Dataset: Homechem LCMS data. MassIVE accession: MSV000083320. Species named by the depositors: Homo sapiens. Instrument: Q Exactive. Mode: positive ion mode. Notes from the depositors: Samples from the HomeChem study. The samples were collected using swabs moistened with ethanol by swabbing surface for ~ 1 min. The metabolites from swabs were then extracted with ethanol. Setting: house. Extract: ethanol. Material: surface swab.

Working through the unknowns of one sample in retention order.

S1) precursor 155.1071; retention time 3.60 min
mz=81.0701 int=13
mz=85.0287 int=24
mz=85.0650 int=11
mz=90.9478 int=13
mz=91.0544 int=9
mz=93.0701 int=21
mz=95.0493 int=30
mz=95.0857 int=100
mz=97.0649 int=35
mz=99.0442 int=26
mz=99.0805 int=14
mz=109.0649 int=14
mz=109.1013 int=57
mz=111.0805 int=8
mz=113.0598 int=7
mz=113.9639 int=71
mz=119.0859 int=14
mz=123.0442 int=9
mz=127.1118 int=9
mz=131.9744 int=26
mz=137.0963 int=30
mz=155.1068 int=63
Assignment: C9H15O2+; most likely C9H14O2 as [M+H]+. No structure assigned.
Assigned peaks: 155.1068: C9H15O2+ precursor; 137.0963: C9H13O+ (H2O lost); 127.1118: C8H15O+ (CO lost); 119.0859: C9H11+ (2 H2O lost); 113.0598: C6H9O2+ (C3H6 lost); 111.0805: C7H11O+ (C2H4O lost); 109.1013: C8H13+ (CH2O2 lost); 109.0649: C7H9O+ (C2H6O lost); 99.0805: C6H11O+ (C3H4O lost); 99.0442: C5H7O2+ (C4H8 lost); 97.0649: C6H9O+ (C3H6O lost); 95.0857: C7H11+ (C2H4O2 lost); 95.0493: C6H7O+ (C3H8O lost); 93.0701: C7H9+ (C2H6O2 lost); 91.0544: C7H7+ (C2H8O2 lost); 85.0650: C5H9O+ (C4H6O lost); 85.0287: C4H5O2+ (C5H10 lost); 81.0701: C6H9+ (C3H6O2 lost)
Ranked candidates for C9H14O2 [M+H]+: 4-Oxo-2-nonenal, CCCCCC(=O)C=CC=O: 8%; 5-pentyl-3H-furan-2-one, CCCCCC1=CCC(=O)O1: 8%; 2-propan-2-ylcyclohexane-1,4-dione, CC(C)C1CC(=O)CCC1=O: 3%; other: 81%

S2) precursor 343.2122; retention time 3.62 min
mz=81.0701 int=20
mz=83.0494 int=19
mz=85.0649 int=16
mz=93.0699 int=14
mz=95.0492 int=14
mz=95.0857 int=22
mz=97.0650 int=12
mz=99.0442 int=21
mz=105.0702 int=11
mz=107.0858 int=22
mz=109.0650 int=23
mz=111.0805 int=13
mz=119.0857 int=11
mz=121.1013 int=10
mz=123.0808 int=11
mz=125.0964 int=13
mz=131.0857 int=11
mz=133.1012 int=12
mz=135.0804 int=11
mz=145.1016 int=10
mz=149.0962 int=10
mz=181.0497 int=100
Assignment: Best ion formula, uncertain: C18H31O6+.
Assigned peaks: 181.0497: C9H9O4+; 149.0962: C10H13O+; 145.1016: C11H13+; 135.0804: C9H11O+; 133.1012: C10H13+; 131.0857: C10H11+; 125.0964: C8H13O+; 123.0808: C8H11O+; 121.1013: C9H13+; 119.0857: C9H11+; 111.0805: C7H11O+; 109.0650: C7H9O+; 107.0858: C8H11+; 105.0702: C8H9+; 99.0442: C5H7O2+; 97.0650: C6H9O+; 95.0857: C7H11+; 95.0492: C6H7O+; 93.0699: C7H9+; 85.0649: C5H9O+; 83.0494: C5H7O+; 81.0701: C6H9+

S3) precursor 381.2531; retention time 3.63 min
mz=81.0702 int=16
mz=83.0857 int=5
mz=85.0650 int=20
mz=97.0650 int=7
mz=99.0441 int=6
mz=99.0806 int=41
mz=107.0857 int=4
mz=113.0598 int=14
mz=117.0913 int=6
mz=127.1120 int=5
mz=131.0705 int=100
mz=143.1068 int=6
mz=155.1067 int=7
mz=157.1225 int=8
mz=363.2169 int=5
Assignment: Fragments with one fitting formula: 157.1225 C9H17O2+, 155.1067 C9H15O2+, 143.1068 C8H15O2+, 131.0705 C6H11O3+, 117.0913 C6H13O2+, 113.0598 C6H9O2+, 99.0806 C6H11O+, 99.0441 C5H7O2+, 97.0650 C6H9O+, 85.0650 C5H9O+, 83.0857 C6H11+, 81.0702 C6H9+.

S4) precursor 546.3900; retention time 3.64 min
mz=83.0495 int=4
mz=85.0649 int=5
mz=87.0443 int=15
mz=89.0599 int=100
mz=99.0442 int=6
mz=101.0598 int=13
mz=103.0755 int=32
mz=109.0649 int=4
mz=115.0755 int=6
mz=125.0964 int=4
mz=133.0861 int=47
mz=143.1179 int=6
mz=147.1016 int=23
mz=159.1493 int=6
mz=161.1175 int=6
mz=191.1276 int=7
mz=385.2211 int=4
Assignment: Fragments with one fitting formula: 161.1175 C8H17O3+, 159.1493 C8H19N2O+, 147.1016 C7H15O3+, 143.1179 C7H15N2O+, 133.0861 C6H13O3+, 115.0755 C6H11O2+, 103.0755 C5H11O2+, 101.0598 C5H9O2+, 99.0442 C5H7O2+, 89.0599 C4H9O2+, 87.0443 C4H7O2+.

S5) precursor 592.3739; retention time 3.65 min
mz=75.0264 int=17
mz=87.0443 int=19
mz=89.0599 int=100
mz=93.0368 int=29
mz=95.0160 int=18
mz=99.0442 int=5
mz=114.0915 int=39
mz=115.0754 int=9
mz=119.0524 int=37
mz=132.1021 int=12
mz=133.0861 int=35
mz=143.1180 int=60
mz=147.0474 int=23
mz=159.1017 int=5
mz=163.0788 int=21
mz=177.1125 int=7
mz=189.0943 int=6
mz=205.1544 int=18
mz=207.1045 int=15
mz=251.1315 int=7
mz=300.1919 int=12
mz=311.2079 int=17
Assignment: Fragments with one fitting formula: 159.1017 C8H15O3+, 143.1180 C7H15N2O+, 133.0861 C6H13O3+, 132.1021 C6H14NO2+, 115.0754 C6H11O2+, 114.0915 C6H12NO+, 99.0442 C5H7O2+, 89.0599 C4H9O2+, 87.0443 C4H7O2+.

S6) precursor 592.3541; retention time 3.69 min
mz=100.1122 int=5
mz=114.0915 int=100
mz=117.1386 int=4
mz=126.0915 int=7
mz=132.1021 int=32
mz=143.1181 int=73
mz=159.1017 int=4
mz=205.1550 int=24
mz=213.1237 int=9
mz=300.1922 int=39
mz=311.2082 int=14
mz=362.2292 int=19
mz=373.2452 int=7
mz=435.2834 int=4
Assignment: Fragments with one fitting formula: 143.1181 C7H15N2O+, 132.1021 C6H14NO2+, 126.0915 C7H12NO+, 114.0915 C6H12NO+, 100.1122 C6H14N+.

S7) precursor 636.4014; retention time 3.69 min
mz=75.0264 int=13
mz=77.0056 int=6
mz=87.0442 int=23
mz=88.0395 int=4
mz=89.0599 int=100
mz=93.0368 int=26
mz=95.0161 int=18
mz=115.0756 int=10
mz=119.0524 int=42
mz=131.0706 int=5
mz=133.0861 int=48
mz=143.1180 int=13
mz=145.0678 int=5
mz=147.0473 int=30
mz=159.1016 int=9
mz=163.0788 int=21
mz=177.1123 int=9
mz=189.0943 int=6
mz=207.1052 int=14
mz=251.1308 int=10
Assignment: Fragments with one fitting formula: 159.1016 C8H15O3+, 143.1180 C7H15N2O+, 133.0861 C6H13O3+, 131.0706 C6H11O3+, 115.0756 C6H11O2+, 89.0599 C4H9O2+, 87.0442 C4H7O2+.

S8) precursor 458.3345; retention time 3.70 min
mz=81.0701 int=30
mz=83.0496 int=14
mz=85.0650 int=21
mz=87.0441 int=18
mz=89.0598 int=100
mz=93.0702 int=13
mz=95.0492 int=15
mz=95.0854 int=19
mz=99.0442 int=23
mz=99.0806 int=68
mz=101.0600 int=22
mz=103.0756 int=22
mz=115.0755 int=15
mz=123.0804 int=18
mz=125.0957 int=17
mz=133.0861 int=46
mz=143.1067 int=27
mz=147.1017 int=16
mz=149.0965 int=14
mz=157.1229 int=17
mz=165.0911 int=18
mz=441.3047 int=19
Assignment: C21H48NO9+; most likely C21H44O9 as [M+NH4]+. No structure assigned. Likely class: Organooxygen compounds. This scan alone may not settle the call.
Assigned peaks: 441.3047: C21H45O9+ (NH3 lost); 165.0911: C10H13O2+; 157.1229: C9H17O2+; 149.0965: C10H13O+; 147.1017: C7H15O3+; 143.1067: C8H15O2+; 133.0861: C6H13O3+; 125.0957: C8H13O+; 123.0804: C8H11O+; 115.0755: C6H11O2+; 103.0756: C5H11O2+; 101.0600: C5H9O2+; 99.0806: C6H11O+; 99.0442: C5H7O2+; 95.0854: C7H11+; 95.0492: C6H7O+; 93.0702: C7H9+; 89.0598: C4H9O2+; 87.0441: C4H7O2+; 85.0650: C5H9O+; 83.0496: C5H7O+; 81.0701: C6H9+

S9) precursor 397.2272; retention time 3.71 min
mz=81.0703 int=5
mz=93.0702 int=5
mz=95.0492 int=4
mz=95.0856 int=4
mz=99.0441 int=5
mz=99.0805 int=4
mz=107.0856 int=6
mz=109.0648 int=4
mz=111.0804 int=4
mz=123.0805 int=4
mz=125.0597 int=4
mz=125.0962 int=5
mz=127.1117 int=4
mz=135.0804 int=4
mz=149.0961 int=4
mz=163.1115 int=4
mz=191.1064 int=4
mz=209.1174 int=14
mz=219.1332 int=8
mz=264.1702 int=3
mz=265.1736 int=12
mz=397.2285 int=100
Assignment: Fragments with one fitting formula: 149.0961 C10H13O+, 135.0804 C9H11O+, 127.1117 C8H15O+, 125.0962 C8H13O+, 125.0597 C7H9O2+, 123.0805 C8H11O+, 111.0804 C7H11O+, 109.0648 C7H9O+, 107.0856 C8H11+, 99.0805 C6H11O+, 99.0441 C5H7O2+, 95.0856 C7H11+, 95.0492 C6H7O+, 93.0702 C7H9+, 81.0703 C6H9+.

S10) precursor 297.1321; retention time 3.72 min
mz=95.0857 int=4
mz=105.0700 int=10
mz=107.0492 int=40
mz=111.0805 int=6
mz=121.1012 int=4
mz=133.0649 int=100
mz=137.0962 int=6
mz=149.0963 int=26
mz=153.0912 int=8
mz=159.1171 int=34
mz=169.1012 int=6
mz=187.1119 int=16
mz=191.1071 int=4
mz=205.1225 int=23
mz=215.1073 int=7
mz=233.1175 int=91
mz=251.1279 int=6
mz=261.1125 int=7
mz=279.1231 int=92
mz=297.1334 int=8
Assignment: C15H21O6+; most likely C15H20O6 as [M+H]+. No structure assigned.
Assigned peaks: 297.1334: C15H21O6+ precursor; 279.1231: C15H19O5+ (H2O lost); 261.1125: C15H17O4+ (2 H2O lost); 251.1279: C14H19O4+ (CH2O2 lost); 233.1175: C14H17O3+ (CH2O2 + H2O lost); 215.1073: C14H15O2+ (CH6O4 lost); 205.1225: C13H17O2+ (C2H4O4 lost); 191.1071: C12H15O2+; 187.1119: C13H15O+; 169.1012: C13H13+; 159.1171: C12H15+; 153.0912: C9H13O2+; 149.0963: C10H13O+; 137.0962: C9H13O+; 133.0649: C9H9O+; 121.1012: C9H13+; 111.0805: C7H11O+; 107.0492: C7H7O+; 105.0700: C8H9+; 95.0857: C7H11+

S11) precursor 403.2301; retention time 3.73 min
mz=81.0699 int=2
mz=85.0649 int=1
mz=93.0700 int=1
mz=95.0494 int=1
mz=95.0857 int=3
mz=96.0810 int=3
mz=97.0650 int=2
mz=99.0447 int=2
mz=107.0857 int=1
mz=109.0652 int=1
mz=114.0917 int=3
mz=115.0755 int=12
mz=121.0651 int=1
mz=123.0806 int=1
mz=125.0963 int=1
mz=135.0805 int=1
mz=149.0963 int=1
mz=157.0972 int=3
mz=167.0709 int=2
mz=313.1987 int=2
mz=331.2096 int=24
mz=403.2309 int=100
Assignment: Formula candidates: C16H31N6O6+ (score 0.32, explains 100%). Fragments with one fitting formula: 167.0709 C9H11O3+, 157.0972 C7H13N2O2+, 149.0963 C10H13O+, 135.0805 C9H11O+, 123.0806 C8H11O+, 115.0755 C6H11O2+, 114.0917 C6H12NO+, 109.0652 C7H9O+, 107.0857 C8H11+, 99.0447 C5H7O2+, 97.0650 C6H9O+, 96.0810 C6H10N+, 95.0857 C7H11+, 95.0494 C6H7O+, 93.0700 C7H9+, 81.0699 C6H9+.

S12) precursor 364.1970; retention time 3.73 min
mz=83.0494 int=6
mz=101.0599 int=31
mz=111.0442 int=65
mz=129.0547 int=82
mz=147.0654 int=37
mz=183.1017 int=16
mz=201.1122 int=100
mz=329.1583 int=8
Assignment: Tentatively 6-[4-(5-carboxypentanoyloxy)butoxy]-6-oxohexanoic acid, O=C(O)CCCCC(=O)OCCCCOC(=O)CCCCC(=O)O (C16H26O8, [M+NH4]+). Likely class: Carboxylic acids and derivatives.
Assigned peaks: 201.1122: C10H17O4+; 183.1017: C10H15O3+; 147.0654: C6H11O4+; 129.0547: C6H9O3+; 111.0442: C6H7O2+; 101.0599: C5H9O2+; 83.0494: C5H7O+
Ranked candidates for C16H26O8 [M+NH4]+: 6-[4-(5-carboxypentanoyloxy)butoxy]-6-oxohexanoic acid, O=C(O)CCCCC(=O)OCCCCOC(=O)CCCCC(=O)O: 63%; 6-[3-(5-carboxypentanoyloxy)butoxy]-6-oxohexanoic acid, CC(CCOC(=O)CCCCC(=O)O)OC(=O)CCCCC(=O)O: 15%; other: 22%

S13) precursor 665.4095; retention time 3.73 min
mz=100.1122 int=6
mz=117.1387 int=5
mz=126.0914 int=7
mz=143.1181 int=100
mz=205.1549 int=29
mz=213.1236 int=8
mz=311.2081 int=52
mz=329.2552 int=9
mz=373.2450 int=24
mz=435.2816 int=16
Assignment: Best ion formula, uncertain: C29H57N6O11+.
Assigned peaks: 435.2816: C19H39N4O7+; 373.2450: C17H33N4O5+; 329.2552: C16H33N4O3+; 311.2081: C15H27N4O3+; 213.1236: C10H17N2O3+; 205.1549: C9H21N2O3+; 143.1181: C7H15N2O+; 126.0914: C7H12NO+; 117.1387: C6H17N2+; 100.1122: C6H14N+

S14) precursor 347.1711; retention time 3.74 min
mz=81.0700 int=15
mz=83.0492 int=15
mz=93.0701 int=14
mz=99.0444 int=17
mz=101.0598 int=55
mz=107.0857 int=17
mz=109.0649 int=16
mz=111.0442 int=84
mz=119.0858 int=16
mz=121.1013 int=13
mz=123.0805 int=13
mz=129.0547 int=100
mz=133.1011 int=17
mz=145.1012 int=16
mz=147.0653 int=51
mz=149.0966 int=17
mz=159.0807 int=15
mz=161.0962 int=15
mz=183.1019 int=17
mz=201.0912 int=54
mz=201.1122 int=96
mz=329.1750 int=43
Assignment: C16H27O8+; most likely C16H26O8 as [M+H]+. No structure assigned. This scan alone may not settle the call.
Assigned peaks: 201.1122: C10H17O4+; 201.0912: C13H13O2+; 183.1019: C10H15O3+; 161.0962: C11H13O+; 159.0807: C11H11O+; 149.0966: C10H13O+; 147.0653: C6H11O4+; 145.1012: C11H13+; 133.1011: C10H13+; 129.0547: C6H9O3+; 123.0805: C8H11O+; 121.1013: C9H13+; 119.0858: C9H11+; 111.0442: C6H7O2+; 109.0649: C7H9O+; 107.0857: C8H11+; 101.0598: C5H9O2+; 99.0444: C5H7O2+; 93.0701: C7H9+; 83.0492: C5H7O+; 81.0700: C6H9+
Ranked candidates for C16H26O8 [M+H]+: 6-[4-(5-carboxypentanoyloxy)butoxy]-6-oxohexanoic acid, O=C(O)CCCCC(=O)OCCCCOC(=O)CCCCC(=O)O: 42%; 6-[3-(5-carboxypentanoyloxy)butoxy]-6-oxohexanoic acid, CC(CCOC(=O)CCCCC(=O)O)OC(=O)CCCCC(=O)O: 13%; CC(COC(=O)CCCCC(=O)O)COC(=O)CCCCC(=O)O: 5%; other: 40%

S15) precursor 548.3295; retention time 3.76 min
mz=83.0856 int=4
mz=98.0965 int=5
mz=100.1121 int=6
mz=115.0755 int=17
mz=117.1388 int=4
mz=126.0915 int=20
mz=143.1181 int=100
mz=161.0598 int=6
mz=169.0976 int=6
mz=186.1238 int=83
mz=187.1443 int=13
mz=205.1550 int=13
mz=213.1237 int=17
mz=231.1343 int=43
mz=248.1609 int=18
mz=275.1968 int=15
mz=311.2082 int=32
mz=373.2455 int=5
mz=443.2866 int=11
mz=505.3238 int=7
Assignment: C24H46N5O9+; most likely C24H45N5O9 as [M+H]+. No structure assigned. Likely class: Carboxylic acids and derivatives.
Assigned peaks: 505.3238: C23H45N4O8+ (HNCO lost); 443.2866: C21H39N4O6+; 373.2455: C17H33N4O5+; 311.2082: C15H27N4O3+; 275.1968: C13H27N2O4+; 248.1609: C10H22N3O4+; 231.1343: C10H19N2O4+; 213.1237: C10H17N2O3+; 205.1550: C9H21N2O3+; 187.1443: C9H19N2O2+; 186.1238: C8H16N3O2+; 169.0976: C8H13N2O2+; 161.0598: C10H9O2+; 143.1181: C7H15N2O+; 126.0915: C7H12NO+; 117.1388: C6H17N2+; 115.0755: C6H11O2+; 100.1121: C6H14N+; 98.0965: C6H12N+; 83.0856: C6H11+

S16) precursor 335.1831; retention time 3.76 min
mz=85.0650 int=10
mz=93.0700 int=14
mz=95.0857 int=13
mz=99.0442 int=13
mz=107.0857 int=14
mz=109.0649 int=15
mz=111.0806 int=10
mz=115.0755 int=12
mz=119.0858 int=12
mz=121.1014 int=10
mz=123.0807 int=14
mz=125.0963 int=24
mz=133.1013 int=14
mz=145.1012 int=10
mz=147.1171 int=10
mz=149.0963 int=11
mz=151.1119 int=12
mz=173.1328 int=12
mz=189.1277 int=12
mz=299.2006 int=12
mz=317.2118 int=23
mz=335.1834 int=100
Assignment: C17H28NaO5+; most likely C17H28O5 as [M+Na]+. No structure assigned.
Assigned peaks: 335.1834: C17H28NaO5+ precursor; 189.1277: C13H17O+; 173.1328: C13H17+; 151.1119: C10H15O+; 149.0963: C10H13O+; 147.1171: C11H15+; 145.1012: C11H13+; 133.1013: C10H13+; 125.0963: C8H13O+; 123.0807: C8H11O+; 121.1014: C9H13+; 119.0858: C9H11+; 115.0755: C6H11O2+; 111.0806: C7H11O+; 109.0649: C7H9O+; 107.0857: C8H11+; 99.0442: C5H7O2+; 95.0857: C7H11+; 93.0700: C7H9+; 85.0650: C5H9O+

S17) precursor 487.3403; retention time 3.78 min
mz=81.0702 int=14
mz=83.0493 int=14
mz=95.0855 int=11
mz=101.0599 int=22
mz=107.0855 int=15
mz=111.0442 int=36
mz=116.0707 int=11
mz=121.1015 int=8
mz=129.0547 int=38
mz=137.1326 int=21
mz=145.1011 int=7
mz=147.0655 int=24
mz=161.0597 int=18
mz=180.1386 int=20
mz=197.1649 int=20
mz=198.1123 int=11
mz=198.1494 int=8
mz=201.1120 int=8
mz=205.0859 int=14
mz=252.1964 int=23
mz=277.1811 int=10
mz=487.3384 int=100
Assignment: Formula candidates: C25H47N2O7+ (score 0.09, explains 96%). Fragments with one fitting formula: 147.0655 C6H11O4+, 145.1011 C11H13+, 137.1326 C10H17+, 129.0547 C6H9O3+, 121.1015 C9H13+, 116.0707 C5H10NO2+, 111.0442 C6H7O2+, 107.0855 C8H11+, 101.0599 C5H9O2+, 95.0855 C7H11+, 83.0493 C5H7O+, 81.0702 C6H9+.

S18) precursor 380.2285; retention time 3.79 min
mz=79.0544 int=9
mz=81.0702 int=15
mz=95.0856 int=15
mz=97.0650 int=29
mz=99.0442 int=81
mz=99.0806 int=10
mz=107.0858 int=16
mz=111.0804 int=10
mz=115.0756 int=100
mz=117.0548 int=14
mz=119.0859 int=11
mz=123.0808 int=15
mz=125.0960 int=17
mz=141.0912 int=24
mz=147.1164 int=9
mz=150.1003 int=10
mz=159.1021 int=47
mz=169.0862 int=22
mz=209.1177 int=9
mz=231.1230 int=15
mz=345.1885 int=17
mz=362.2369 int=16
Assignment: C17H34NO8+; most likely C17H30O8 as [M+NH4]+. No structure assigned.
Assigned peaks: 231.1230: C11H19O5+; 209.1177: C12H17O3+; 169.0862: C9H13O3+; 159.1021: C8H15O3+; 147.1164: C11H15+; 141.0912: C8H13O2+; 125.0960: C8H13O+; 123.0808: C8H11O+; 119.0859: C9H11+; 117.0548: C5H9O3+; 115.0756: C6H11O2+; 111.0804: C7H11O+; 107.0858: C8H11+; 99.0806: C6H11O+; 99.0442: C5H7O2+; 97.0650: C6H9O+; 95.0856: C7H11+; 81.0702: C6H9+; 79.0544: C6H7+

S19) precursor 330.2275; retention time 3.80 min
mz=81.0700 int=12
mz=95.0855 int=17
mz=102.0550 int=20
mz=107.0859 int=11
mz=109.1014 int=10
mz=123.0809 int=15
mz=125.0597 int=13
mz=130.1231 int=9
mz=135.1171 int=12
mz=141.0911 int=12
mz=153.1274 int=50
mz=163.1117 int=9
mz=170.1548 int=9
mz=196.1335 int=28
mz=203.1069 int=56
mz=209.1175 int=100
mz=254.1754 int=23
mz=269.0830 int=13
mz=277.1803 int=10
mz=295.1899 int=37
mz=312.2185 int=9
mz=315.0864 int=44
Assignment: The ion is C17H32NO5+. This scan alone may not settle the call.
Assigned peaks: 312.2185: C17H30NO4+ (H2O lost); 295.1899: C17H27O4+ (H2O + NH3 lost); 277.1803: C17H25O3+ (2 H2O + NH3 lost); 254.1754: C14H24NO3+ (C3H8O2 lost); 196.1335: C11H18NO2+; 170.1548: C10H20NO+; 163.1117: C11H15O+; 153.1274: C10H17O+; 141.0911: C8H13O2+; 135.1171: C10H15+; 125.0597: C7H9O2+; 123.0809: C8H11O+; 109.1014: C8H13+; 107.0859: C8H11+; 95.0855: C7H11+; 81.0700: C6H9+

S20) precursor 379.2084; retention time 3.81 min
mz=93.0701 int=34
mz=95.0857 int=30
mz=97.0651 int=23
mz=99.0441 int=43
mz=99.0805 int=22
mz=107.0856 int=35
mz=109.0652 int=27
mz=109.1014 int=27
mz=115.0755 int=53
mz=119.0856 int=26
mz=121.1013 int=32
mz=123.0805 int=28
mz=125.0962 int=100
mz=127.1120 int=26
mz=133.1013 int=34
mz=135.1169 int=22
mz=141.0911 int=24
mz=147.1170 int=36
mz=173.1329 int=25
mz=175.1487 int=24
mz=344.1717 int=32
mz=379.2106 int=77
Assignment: Best ion formula, uncertain: C19H32NaO6+. This ion alone may not settle the call.
Assigned peaks: 379.2106: C19H32NaO6+ precursor; 175.1487: C13H19+; 173.1329: C13H17+; 147.1170: C11H15+; 141.0911: C8H13O2+; 135.1169: C10H15+; 133.1013: C10H13+; 127.1120: C8H15O+; 125.0962: C8H13O+; 123.0805: C8H11O+; 121.1013: C9H13+; 119.0856: C9H11+; 115.0755: C6H11O2+; 109.1014: C8H13+; 109.0652: C7H9O+; 107.0856: C8H11+; 99.0805: C6H11O+; 99.0441: C5H7O2+; 97.0651: C6H9O+; 95.0857: C7H11+; 93.0701: C7H9+

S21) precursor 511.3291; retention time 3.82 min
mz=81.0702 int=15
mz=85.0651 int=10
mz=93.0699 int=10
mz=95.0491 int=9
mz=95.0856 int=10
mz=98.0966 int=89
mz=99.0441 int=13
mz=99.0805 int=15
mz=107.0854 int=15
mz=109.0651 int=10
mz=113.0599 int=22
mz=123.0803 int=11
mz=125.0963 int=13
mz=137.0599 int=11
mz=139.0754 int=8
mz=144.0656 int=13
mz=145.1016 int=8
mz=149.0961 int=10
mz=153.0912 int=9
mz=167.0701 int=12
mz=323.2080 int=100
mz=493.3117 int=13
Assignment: Formula candidates: C29H43N4O4+ (score 0.15, explains 96%). Fragments with one fitting formula: 149.0961 C10H13O+, 145.1016 C11H13+, 144.0656 C6H10NO3+, 125.0963 C8H13O+, 123.0803 C8H11O+, 113.0599 C6H9O2+, 109.0651 C7H9O+, 107.0854 C8H11+, 99.0805 C6H11O+, 99.0441 C5H7O2+, 98.0966 C6H12N+, 95.0856 C7H11+, 95.0491 C6H7O+, 93.0699 C7H9+, 85.0651 C5H9O+, 81.0702 C6H9+.

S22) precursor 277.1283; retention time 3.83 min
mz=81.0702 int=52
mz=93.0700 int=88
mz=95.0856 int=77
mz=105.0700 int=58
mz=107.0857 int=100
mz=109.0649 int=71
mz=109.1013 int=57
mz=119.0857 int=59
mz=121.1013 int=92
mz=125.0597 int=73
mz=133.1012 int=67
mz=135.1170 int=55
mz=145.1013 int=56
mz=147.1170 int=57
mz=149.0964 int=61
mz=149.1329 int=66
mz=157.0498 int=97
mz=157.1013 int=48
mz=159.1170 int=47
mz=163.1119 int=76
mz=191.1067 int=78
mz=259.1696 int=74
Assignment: [M+H]+ of C12H20O7, probably Triethyl citrate, CCOC(=O)CC(O)(CC(=O)OCC)C(=O)OCC. This scan alone may not settle the call.
Assigned peaks: 163.1119: C11H15O+; 157.0498: C7H9O4+; 149.0964: C10H13O+; 147.1170: C11H15+; 145.1013: C11H13+; 135.1170: C10H15+; 133.1012: C10H13+; 125.0597: C7H9O2+; 121.1013: C9H13+; 119.0857: C9H11+; 109.1013: C8H13+; 109.0649: C7H9O+; 107.0857: C8H11+; 105.0700: C8H9+; 95.0856: C7H11+; 93.0700: C7H9+; 81.0702: C6H9+
Ranked candidates for C12H20O7 [M+H]+: Triethyl citrate, CCOC(=O)CC(O)(CC(=O)OCC)C(=O)OCC: 73%; diethyl 3-hydroxy-3-(2-methoxyacetyl)pentanedioate, CCOC(=O)CC(O)(CC(=O)OCC)C(=O)COC: 3%; other: 24%
